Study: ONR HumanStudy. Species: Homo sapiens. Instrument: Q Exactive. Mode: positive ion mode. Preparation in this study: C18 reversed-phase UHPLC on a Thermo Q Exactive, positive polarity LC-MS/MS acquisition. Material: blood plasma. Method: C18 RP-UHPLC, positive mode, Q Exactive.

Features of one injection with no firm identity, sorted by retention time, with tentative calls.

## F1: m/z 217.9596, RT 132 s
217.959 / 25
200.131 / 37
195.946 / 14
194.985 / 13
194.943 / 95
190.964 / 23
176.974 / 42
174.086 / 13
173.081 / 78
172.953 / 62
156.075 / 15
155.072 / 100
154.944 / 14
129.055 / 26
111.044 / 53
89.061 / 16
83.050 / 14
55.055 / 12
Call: Reads as inorganic or metal-containing ion. A better scan would help confirm this.

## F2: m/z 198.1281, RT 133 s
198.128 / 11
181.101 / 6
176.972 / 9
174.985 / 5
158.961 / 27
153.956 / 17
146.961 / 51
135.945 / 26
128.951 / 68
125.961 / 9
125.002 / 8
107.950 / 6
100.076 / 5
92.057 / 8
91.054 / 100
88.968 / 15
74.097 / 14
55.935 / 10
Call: The ion is C14H16N+. Some main peaks are unassigned, so the spectrum may be mixed.

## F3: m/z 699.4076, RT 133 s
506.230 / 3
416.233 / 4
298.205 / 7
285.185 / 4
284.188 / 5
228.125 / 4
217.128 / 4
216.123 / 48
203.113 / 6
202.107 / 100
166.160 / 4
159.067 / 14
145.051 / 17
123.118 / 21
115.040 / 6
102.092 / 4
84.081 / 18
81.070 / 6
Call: Low-mass fragments fit 84.081 C5H10N+, 81.070 C6H9+. Often a marker: 84.081 (lysine or pipecolate immonium); isomers are possible.

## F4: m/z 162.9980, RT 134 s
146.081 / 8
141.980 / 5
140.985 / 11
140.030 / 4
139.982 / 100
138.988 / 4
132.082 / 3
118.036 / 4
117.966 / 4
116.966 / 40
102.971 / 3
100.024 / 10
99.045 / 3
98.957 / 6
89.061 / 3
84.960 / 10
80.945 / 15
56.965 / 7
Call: Reads as inorganic or metal-containing ion.

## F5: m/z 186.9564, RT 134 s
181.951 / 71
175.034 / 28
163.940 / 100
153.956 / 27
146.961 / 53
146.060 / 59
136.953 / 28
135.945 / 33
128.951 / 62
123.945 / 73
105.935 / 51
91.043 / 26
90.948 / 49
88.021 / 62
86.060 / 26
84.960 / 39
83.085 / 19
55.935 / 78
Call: Reads as inorganic or metal-containing ion.

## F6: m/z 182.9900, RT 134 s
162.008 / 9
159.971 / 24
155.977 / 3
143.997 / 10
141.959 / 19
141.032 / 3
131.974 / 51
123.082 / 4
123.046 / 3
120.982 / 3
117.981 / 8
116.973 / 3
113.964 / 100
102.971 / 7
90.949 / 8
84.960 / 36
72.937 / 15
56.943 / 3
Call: Reads as inorganic or metal-containing ion.

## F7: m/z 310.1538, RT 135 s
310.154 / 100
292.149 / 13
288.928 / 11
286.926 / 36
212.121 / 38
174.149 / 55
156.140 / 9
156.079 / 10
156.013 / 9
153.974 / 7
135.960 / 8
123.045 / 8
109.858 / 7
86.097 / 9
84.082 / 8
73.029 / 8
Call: Low-mass fragments fit 123.045 C7H7O2+, 86.097 C5H12N+, 73.029 C3H5O2+. Often a marker: 86.097 (leucine or isoleucine immonium); isomers are possible.

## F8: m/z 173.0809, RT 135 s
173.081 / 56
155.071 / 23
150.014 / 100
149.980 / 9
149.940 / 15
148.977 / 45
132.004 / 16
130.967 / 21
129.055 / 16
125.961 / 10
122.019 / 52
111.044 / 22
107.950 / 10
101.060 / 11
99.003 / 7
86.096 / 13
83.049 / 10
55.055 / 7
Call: Losses from the precursor: H2O to 155.071. Low-mass fragments fit 155.071 C8H11O3+, 83.049 C5H7O+, 55.055 C4H7+.

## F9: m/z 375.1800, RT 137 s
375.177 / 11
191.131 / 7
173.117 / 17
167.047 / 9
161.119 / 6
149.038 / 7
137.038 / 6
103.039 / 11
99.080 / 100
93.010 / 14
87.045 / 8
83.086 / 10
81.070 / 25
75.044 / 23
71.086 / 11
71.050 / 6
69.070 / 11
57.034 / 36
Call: Low-mass fragments fit 103.039 C4H7O3+, 87.045 C4H7O2+, 83.086 C6H11+, 81.070 C6H9+, 75.044 C3H7O2+, 71.086 C5H11+, 71.050 C4H7O+, 69.070 C5H9+, 57.034 C3H5O+.

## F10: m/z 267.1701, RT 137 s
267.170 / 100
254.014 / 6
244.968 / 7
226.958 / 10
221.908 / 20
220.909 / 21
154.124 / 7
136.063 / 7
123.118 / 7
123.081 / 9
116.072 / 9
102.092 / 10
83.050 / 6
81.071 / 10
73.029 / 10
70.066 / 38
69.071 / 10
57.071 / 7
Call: Low-mass fragments fit 102.092 C5H12NO+, 81.071 C6H9+, 73.029 C3H5O2+, 70.066 C4H8N+, 69.071 C5H9+, 57.071 C4H9+. Often a marker: 70.066 (proline immonium); isomers are possible.

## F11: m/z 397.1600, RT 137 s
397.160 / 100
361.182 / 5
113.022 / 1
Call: Tentative composition C21H26NaO6+. This ion alone may not settle the call.

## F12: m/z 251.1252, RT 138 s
251.125 / 100 = C12H20NaO4+ precursor
228.954 / 6
227.958 / 11
217.887 / 5
211.986 / 5
211.929 / 5
209.945 / 5
204.941 / 5
200.921 / 5
194.088 / 7
193.140 / 5
193.084 / 66 = C9H14NaO3+
123.117 / 8 = C9H15+
104.108 / 7
102.092 / 10
81.070 / 9 = C6H9+
59.050 / 23 = C3H7O+
57.034 / 5 = C3H5O+
Call: Tentative composition C12H20NaO4+.

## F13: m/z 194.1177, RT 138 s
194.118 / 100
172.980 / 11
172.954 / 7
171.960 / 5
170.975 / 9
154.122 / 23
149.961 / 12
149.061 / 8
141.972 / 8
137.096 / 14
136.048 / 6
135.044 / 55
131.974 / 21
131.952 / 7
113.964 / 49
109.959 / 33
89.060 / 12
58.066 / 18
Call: Tentative composition C11H16NO2+.

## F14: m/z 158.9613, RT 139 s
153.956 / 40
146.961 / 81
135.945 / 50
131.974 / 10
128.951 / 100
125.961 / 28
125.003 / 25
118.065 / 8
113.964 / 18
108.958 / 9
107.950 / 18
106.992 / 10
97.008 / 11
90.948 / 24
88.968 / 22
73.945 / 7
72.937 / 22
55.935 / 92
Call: Reads as inorganic or metal-containing ion.

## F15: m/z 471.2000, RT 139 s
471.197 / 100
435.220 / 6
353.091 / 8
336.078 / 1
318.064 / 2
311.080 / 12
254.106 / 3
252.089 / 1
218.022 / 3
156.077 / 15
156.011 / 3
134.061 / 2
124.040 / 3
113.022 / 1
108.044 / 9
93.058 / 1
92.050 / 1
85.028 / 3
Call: Low-mass fragments fit 124.040 C6H6NO2+, 92.050 C6H6N+, 85.028 C4H5O2+.

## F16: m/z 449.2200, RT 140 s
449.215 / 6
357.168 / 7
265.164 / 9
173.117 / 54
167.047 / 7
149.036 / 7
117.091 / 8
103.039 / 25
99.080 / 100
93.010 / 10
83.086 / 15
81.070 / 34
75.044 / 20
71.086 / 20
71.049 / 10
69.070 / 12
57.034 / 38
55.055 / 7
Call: Low-mass fragments fit 103.039 C4H7O3+, 83.086 C6H11+, 81.070 C6H9+, 75.044 C3H7O2+, 71.086 C5H11+, 71.049 C4H7O+, 69.070 C5H9+, 57.034 C3H5O+, 55.055 C4H7+.

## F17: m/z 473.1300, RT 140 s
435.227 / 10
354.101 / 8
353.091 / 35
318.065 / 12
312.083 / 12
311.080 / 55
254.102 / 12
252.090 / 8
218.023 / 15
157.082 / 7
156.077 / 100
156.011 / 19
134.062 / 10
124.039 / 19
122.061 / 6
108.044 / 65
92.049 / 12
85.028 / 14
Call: Low-mass fragments fit 92.049 C6H6N+, 85.028 C4H5O2+.

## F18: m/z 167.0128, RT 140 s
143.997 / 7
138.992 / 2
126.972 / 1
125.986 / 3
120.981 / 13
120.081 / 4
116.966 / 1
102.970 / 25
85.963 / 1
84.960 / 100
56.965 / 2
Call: Reads as inorganic or metal-containing ion.

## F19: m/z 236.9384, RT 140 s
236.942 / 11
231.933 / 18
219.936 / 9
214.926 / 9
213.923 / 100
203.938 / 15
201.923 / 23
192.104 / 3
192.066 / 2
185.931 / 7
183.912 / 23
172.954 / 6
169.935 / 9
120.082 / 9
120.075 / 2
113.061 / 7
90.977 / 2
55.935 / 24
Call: Reads as inorganic or metal-containing ion.

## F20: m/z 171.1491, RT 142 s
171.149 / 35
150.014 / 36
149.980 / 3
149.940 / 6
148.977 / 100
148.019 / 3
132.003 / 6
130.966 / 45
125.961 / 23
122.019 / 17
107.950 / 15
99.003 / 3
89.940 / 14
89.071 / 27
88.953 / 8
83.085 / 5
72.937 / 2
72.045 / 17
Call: Tentative composition C9H19N2O+. A better scan would help confirm this. Some main peaks are unassigned, so the spectrum may be mixed.

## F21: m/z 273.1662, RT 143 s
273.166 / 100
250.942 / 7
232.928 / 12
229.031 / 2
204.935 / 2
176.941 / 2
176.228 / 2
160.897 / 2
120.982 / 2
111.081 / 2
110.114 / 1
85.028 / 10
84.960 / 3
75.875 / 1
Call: Reads as inorganic or metal-containing ion. A better scan would help confirm this.

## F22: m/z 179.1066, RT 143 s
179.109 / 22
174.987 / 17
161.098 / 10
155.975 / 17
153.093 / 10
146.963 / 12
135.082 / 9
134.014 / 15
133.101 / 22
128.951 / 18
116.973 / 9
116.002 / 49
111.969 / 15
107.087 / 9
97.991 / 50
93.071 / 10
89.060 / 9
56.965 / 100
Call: Ion C11H15O2+, likely [M+H]+ of C11H14O2; structure open. Some main peaks are unassigned, so the spectrum may be mixed.

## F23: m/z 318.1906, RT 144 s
318.192 / 87 = C15H28NO6+ precursor
267.886 / 9
243.147 / 6
242.138 / 41 = C12H20NO4+
223.082 / 6
211.065 / 7
124.112 / 94 = C8H14N+
123.118 / 12
118.086 / 100 = C5H12NO2+
116.889 / 6
113.060 / 5 = C6H9O2+
109.125 / 5
81.071 / 8 = C6H9+
56.050 / 28 = C3H6N+
50.938 / 4
Call: Tentative composition C15H28NO6+.

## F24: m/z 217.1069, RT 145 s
217.106 / 88 = C10H17O5+ precursor
201.115 / 12
200.128 / 23
194.985 / 13
194.944 / 51
190.965 / 10
176.972 / 24
173.081 / 88 = C8H13O4+
172.953 / 26
155.070 / 100 = C8H11O3+
129.055 / 23 = C6H9O3+
128.952 / 11
113.061 / 11 = C6H9O2+
111.044 / 59 = C6H7O2+
101.060 / 15 = C5H9O2+
89.060 / 13 = C4H9O2+
83.050 / 13 = C5H7O+
55.055 / 10 = C4H7+
Call: Likely Lactone G (AA-DEG), O=C1CCCCC(=O)OCCOCCO1 (C10H16O5, [M+H]+). A better scan would help confirm this.
Structure candidates for C10H16O5 [M+H]+, most likely first: Lactone G (AA-DEG), O=C1CCCCC(=O)OCCOCCO1: 70%; not listed: 30%

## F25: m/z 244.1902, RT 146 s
244.194 / 7
228.125 / 7
204.931 / 5
176.973 / 14
169.934 / 4
167.108 / 6
163.004 / 9
149.098 / 4
143.999 / 4
131.091 / 6
130.086 / 100 = C6H12NO2+
123.118 / 5
123.082 / 5
102.091 / 50 = C5H12NO+
95.086 / 5 = C7H11+
86.096 / 26 = C5H12N+
84.960 / 8
84.081 / 45 = C5H10N+
Call: Ion C13H26NO3+, likely [M+H]+ of C13H25NO3; structure open. Likely class: Carboxylic acids and derivatives.
